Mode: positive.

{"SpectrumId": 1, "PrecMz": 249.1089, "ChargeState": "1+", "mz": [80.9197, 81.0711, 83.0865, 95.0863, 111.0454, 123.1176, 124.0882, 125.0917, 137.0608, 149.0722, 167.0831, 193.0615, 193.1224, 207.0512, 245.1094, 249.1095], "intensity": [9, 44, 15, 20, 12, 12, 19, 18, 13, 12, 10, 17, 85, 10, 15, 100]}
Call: Fragments with one fitting formula: 123.1176 C9H15+, 95.0863 C7H11+, 83.0865 C6H11+, 81.0711 C6H9+. No confident formula. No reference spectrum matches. RT = 7.7 min

{"SpectrumId": 2, "PrecMz": 556.4465, "ChargeState": "1+", "mz": [85.1026, 87.0452, 89.0602, 99.1179, 133.0877, 177.1143], "intensity": [23, 6, 100, 4, 47, 15], "ann": ["C6H13+", "C4H7O2+", "C4H9O2+", "C7H15+", "C6H13O3+", "C8H17O4+"]}
Call: Tentatively Octaethylene glycol monododecyl ether, CCCCCCCCCCCCOCCOCCOCCOCCOCCOCCOCCOCCO or a related isomer (C28H58O9, [M+NH4]+). Class: Organooxygen compounds. Confidence 0.56. RT = 6.9 min.
Ranked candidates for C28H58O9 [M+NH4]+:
  Octaethylene glycol monododecyl ether, CCCCCCCCCCCCOCCOCCOCCOCCOCCOCCOCCOCCO 0.56
  something else 0.44

{"SpectrumId": 3, "PrecMz": 304.2997, "ChargeState": "1+", "mz": [83.0867, 90.9780, 91.0546, 105.8921, 108.9447, 155.0712, 212.2405, 213.2433, 304.2994], "intensity": [5, 4, 47, 2, 2, 4, 29, 4, 100], "ann": ["C6H11+", "", "C7H7+", "", "", "", "", "", "precursor"]}
Call: [M]+ of C21H38N; probably Benzododecinium, CCCCCCCCCCCC[N+](C)(C)Cc1ccccc1 or a near isomer. Class: Benzene and substituted derivatives. This scan alone may not settle the call. Confidence 0.89. RT = 5.9 min.
Ranked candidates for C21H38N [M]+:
  Benzododecinium, CCCCCCCCCCCC[N+](C)(C)Cc1ccccc1 0.89
  something else 0.11

{"SpectrumId": 4, "PrecMz": 600.4709, "ChargeState": "1+", "mz": [85.1026, 87.0453, 89.0602, 117.0926, 133.0859, 177.1147, 257.2503], "intensity": [16, 4, 100, 5, 49, 15, 5], "ann": ["C6H13+", "C4H7O2+", "C4H9O2+", "C6H13O2+", "C6H13O3+", "", "C16H33O2+"]}
Call: [M+NH4]+ of C30H62O10; probably Polidocanol, CCCCCCCCCCCCOCCOCCOCCOCCOCCOCCOCCOCCOCCO or a near isomer. This scan alone may not settle the call. Confidence 0.83. RT = 6.9 min.
Ranked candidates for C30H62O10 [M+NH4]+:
  Polidocanol, CCCCCCCCCCCCOCCOCCOCCOCCOCCOCCOCCOCCOCCO 0.47
  something else 0.53

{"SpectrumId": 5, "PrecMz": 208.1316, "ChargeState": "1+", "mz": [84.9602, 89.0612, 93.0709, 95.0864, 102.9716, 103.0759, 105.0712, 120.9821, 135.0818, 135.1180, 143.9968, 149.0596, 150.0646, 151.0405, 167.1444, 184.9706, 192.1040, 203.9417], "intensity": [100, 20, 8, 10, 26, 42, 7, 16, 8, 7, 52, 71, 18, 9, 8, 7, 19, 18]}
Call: Ion formula probably C12H18NO2+. Some main peaks are unassigned, so the spectrum may be mixed. RT = 5.1 min

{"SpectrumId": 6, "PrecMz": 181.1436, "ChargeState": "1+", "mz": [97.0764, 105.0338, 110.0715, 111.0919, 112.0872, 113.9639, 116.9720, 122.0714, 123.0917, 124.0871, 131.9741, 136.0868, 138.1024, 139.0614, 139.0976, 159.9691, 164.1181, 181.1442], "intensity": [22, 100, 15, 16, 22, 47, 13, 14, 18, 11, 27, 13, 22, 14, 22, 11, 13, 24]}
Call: Ion formula probably C9H17N4+. The call may need more than this one scan. RT = 9.5 min

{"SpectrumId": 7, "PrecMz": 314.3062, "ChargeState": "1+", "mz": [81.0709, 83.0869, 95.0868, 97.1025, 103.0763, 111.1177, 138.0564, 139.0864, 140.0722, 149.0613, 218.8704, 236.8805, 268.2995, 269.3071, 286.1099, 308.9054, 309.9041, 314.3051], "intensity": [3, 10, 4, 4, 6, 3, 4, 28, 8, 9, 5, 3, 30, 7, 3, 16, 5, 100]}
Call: Ion formula probably C19H40NO2+. The call may need more than this one scan. RT = 8.0 min

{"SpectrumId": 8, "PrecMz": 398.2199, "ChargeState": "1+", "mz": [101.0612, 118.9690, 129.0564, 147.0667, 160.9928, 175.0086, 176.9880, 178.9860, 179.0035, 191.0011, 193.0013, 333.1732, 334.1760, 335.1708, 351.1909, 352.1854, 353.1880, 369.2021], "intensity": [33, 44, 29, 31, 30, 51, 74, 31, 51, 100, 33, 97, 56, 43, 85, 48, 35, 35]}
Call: Fragments with one fitting formula: 101.0612 C5H9O2+. No confident formula. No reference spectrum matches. RT = 8.3 min

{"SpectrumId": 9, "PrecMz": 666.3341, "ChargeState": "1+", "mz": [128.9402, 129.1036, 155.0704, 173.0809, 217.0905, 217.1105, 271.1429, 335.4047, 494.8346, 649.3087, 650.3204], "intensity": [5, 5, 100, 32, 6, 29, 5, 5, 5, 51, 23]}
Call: Mass differences fit NH3 to 649.3087. Ranked ion formulas (unconfirmed): C30H52NO15+ (score 0.47, explains 81%); C36H48N3O9+ (score 0.08, explains 86%). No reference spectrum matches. RT = 4.9 min

{"SpectrumId": 10, "PrecMz": 300.2909, "ChargeState": "1+", "mz": [81.0712, 84.0454, 86.0974, 89.0608, 101.0725, 102.0564, 114.0929, 120.0825, 123.1185, 142.1601, 176.9715, 186.2228, 216.2009, 230.9607, 233.1679, 254.2883, 270.8295, 300.2894], "intensity": [14, 2, 5, 2, 9, 2, 2, 7, 10, 2, 1, 2, 2, 2, 1, 12, 2, 100], "ann": ["C6H9+", "C4H6NO+", "C5H12N+", "", "", "C4H8NO2+", "C6H12NO+", "", "C9H15+", "C9H20N+", "", "C12H28N+", "", "", "", "", "", "precursor"]}
Call: Likely formula C18H37NO2 ([M+H]+, ion C18H38NO2+). Confidence 0.84. RT = 4.5 min

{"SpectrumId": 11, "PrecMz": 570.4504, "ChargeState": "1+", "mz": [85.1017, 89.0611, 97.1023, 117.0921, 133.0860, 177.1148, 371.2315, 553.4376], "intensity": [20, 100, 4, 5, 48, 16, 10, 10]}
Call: Fragments with one fitting formula: 89.0611 C4H9O2+, 85.1017 C6H13+. Possible markers: 89.0611 (polyethylene glycol unit). No confident formula. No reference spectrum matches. RT = 7.3 min

{"SpectrumId": 12, "PrecMz": 444.3115, "ChargeState": "1+", "mz": [83.0864, 84.9405, 89.0610, 101.0976, 136.1253, 140.0692, 143.0119, 164.0629, 199.0728, 200.2377, 243.1022, 299.1616, 300.1706, 306.9751, 399.2523, 400.2592], "intensity": [15, 5, 18, 25, 6, 5, 19, 5, 100, 5, 5, 80, 8, 5, 40, 10], "ann": ["C6H11+", "", "C4H9O2+", "C6H13O+", "", "", "", "", "C6H16O5P+", "C13H30N+", "", "C12H28O6P+", "", "", "C18H40O7P+", ""]}
Call: Likely formula C20H43O7P ([M+NH4]+, ion C20H47NO7P+). Confidence 0.84. RT = 6.4 min.
Ranked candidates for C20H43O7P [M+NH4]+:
  CCCCCCOCCOP(=O)(OCCOCCCC)OCCOCCCC (in silico) 0.10
  something else 0.90

{"SpectrumId": 13, "PrecMz": 413.2653, "ChargeState": "1+", "mz": [89.0612, 133.0873, 140.1445, 172.8176, 175.8946, 189.0178, 283.8935, 301.1408, 319.0085, 337.3594, 344.6781, 351.6711, 381.3636, 403.8003, 413.2648], "intensity": [18, 5, 3, 3, 3, 5, 3, 27, 3, 4, 3, 3, 3, 4, 100], "ann": ["", "", "", "", "", "", "", "C16H22NaO4+", "", "", "", "", "", "", "precursor"]}
Call: Tentatively Diisooctyl phthalate, CC(C)CCCCCOC(=O)c1ccccc1C(=O)OCCCCCC(C)C or a related isomer (C24H38O4, [M+Na]+). Class: Benzene and substituted derivatives. Confidence 0.63. RT = 2.2 min.
Ranked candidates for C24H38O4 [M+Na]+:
  Dioctyl Phthalate, CCCCCCCCOC(=O)c1ccccc1C(=O)OCCCCCCCC 0.30
  Diisooctyl phthalate, CC(C)CCCCCOC(=O)c1ccccc1C(=O)OCCCCCC(C)C 0.08
  something else 0.62

{"SpectrumId": 14, "PrecMz": 178.1226, "ChargeState": "1+", "mz": [88.0220, 91.0546, 119.0493, 120.0540, 121.0665, 155.9746, 178.1225], "intensity": [4, 15, 48, 4, 2, 4, 100], "ann": ["", "C7H7+", "C8H7O+", "", "C8H9O+", "", "precursor"]}
Call: Ion formula probably C11H16NO+. This scan alone may not settle the call. Confidence 0.88. RT = 5.8 min

{"SpectrumId": 15, "PrecMz": 644.4903, "ChargeState": "1+", "mz": [85.1024, 89.0602, 117.0920, 133.0859, 177.1150, 345.2435], "intensity": [17, 100, 6, 47, 18, 15], "ann": ["C6H13+", "C4H9O2+", "C6H13O2+", "C6H13O3+", "", "C22H33O3+"]}
Call: Tentatively CCCCCCCCCCCCOCCOCCOCCOCCOCCOCCOCCOCCOCCOCCO or a related isomer (C32H66O11, [M+NH4]+). Class: Organooxygen compounds. Confidence 0.65. RT = 6.8 min.
Ranked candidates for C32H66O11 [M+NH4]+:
  CCCCCCCCCCCCOCCOCCOCCOCCOCCOCCOCCOCCOCCOCCO 0.65
  CC(C)CC(C)CC(CC(C)C)OCCOCCOCCOCCOCCOCCOCCOCCOCCOCCO 0.03
  something else 0.32

{"SpectrumId": 16, "PrecMz": 469.1812, "ChargeState": "1+", "mz": [133.0667, 140.0694, 319.1201, 451.1773, 469.1821], "intensity": [18, 3, 4, 5, 100], "ann": ["C9H9O+", "", "C17H19O6+", "C24H28NaO7+", "precursor"]}
Call: Ion formula probably C24H30NaO8+. This scan alone may not settle the call. Confidence 0.77. RT = 4.4 min.
Ranked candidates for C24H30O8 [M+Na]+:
  CC=Cc1cc(OC)c(OC(C)C(OC(C)=O)c2cc(OC)c(O)c(OC)c2)c(OC)c1 0.10
  something else 0.90

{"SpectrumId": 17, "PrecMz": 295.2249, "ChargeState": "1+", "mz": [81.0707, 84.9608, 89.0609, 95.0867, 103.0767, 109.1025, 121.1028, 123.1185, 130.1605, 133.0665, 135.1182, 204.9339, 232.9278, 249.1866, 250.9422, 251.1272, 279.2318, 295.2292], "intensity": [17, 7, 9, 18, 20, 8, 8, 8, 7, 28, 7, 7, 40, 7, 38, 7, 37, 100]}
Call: Ion formula probably C18H31O3+. This scan alone may not settle the call. RT = 4.9 min

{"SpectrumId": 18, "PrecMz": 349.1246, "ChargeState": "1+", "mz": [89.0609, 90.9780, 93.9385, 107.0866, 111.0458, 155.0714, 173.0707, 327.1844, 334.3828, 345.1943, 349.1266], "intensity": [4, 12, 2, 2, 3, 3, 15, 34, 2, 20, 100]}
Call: Fragments with one fitting formula: 111.0458 C6H7O2+, 107.0866 C8H11+, 89.0609 C4H9O2+. No confident formula. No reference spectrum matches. RT = 6.3 min

{"SpectrumId": 19, "PrecMz": 447.2020, "ChargeState": "1+", "mz": [119.0859, 133.0647, 134.0698], "intensity": [10, 100, 11], "ann": ["C9H11+", "C9H9O+", ""]}
Call: Likely formula C24H30O8 ([M+H]+, ion C24H31O8+). Class: Benzene and substituted derivatives. Confidence 0.89. RT = 4.4 min

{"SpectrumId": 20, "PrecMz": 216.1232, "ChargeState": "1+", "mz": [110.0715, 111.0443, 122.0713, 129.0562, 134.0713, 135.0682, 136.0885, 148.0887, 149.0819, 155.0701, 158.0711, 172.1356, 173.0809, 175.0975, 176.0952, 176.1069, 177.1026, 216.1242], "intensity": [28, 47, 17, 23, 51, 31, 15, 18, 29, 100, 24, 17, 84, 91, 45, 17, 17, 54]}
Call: Ranked ion formulas (unconfirmed): C10H18NO4+ (score 0.53, explains 58%). If C10H18NO4+: fragments: 175.0975 C8H15O4+, 173.0809 C8H13O4+, 155.0701 C8H11O3+, 149.0819 C6H13O4+, 129.0562 C6H9O3+, 111.0443 C6H7O2+. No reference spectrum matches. RT = 9.6 min

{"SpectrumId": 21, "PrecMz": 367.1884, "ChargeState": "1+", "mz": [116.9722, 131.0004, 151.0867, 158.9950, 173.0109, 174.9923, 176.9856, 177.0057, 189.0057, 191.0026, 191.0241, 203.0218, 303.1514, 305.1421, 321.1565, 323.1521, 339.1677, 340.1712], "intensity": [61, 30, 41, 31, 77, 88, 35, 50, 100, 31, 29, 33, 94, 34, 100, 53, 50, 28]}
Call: No confident formula. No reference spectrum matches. RT = 7.4 min

{"SpectrumId": 22, "PrecMz": 279.1592, "ChargeState": "1+", "mz": [89.0609, 107.0720, 149.0233, 150.0284, 155.0712, 173.0833, 219.0587, 219.0761, 237.0904, 279.1593], "intensity": [8, 10, 100, 6, 6, 12, 4, 26, 9, 4], "ann": ["", "C4H11O3+", "C8H5O3+", "", "C8H11O3+", "", "", "", "", "precursor"]}
Call: Likely formula C16H22O4 ([M+H]+, ion C16H23O4+). Class: Benzene and substituted derivatives. Confidence 0.89. RT = 3.3 min.
Ranked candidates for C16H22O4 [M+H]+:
  Diisobutyl phthalate, CC(C)COC(=O)c1ccccc1C(=O)OCC(C)C 0.04
  Octyl hydrogen phthalate, CCCCCCCCOC(=O)c1ccccc1C(=O)O 0.04
  Dibutyl phthalate, CCCCOC(=O)c1ccccc1C(=O)OCCCC 0.03
  something else 0.89

{"SpectrumId": 23, "PrecMz": 174.1116, "ChargeState": "1+", "mz": [83.0497, 83.0860, 87.0454, 101.0600, 111.0443, 114.0915, 115.0961, 122.0207, 127.0770, 128.1434, 129.0546, 129.1469, 150.0161, 151.9393, 155.0701, 156.0757, 174.1125], "intensity": [10, 12, 8, 11, 21, 44, 4, 4, 4, 67, 16, 7, 6, 4, 25, 4, 100], "ann": ["C5H7O+", "C6H11+", "C4H7O2+", "C5H9O2+", "C6H7O2+", "C6H12NO+", "", "", "C7H11O2+", "", "C6H9O3+", "", "", "", "", "", "precursor"]}
Call: Ion formula probably C8H16NO3+. Confidence 0.65. RT = 5.0 min

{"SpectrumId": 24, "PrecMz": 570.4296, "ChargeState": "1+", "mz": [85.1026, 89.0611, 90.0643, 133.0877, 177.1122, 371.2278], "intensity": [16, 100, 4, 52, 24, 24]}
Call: Fragments with one fitting formula: 89.0611 C4H9O2+, 85.1026 C6H13+. Possible markers: 89.0611 (polyethylene glycol unit). No confident formula. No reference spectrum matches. RT = 7.2 min

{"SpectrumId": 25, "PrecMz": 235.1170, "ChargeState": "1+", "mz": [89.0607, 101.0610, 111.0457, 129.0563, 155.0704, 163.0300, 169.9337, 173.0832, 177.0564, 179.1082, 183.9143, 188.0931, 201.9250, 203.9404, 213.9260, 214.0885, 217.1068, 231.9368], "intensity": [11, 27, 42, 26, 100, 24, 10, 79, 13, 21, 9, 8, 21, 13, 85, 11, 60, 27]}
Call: Likely formula C10H18O6 ([M+H]+, ion C10H19O6+). RT = 4.0 min

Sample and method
Source: Homo sapiens
Instrument: Q Exactive
Preparation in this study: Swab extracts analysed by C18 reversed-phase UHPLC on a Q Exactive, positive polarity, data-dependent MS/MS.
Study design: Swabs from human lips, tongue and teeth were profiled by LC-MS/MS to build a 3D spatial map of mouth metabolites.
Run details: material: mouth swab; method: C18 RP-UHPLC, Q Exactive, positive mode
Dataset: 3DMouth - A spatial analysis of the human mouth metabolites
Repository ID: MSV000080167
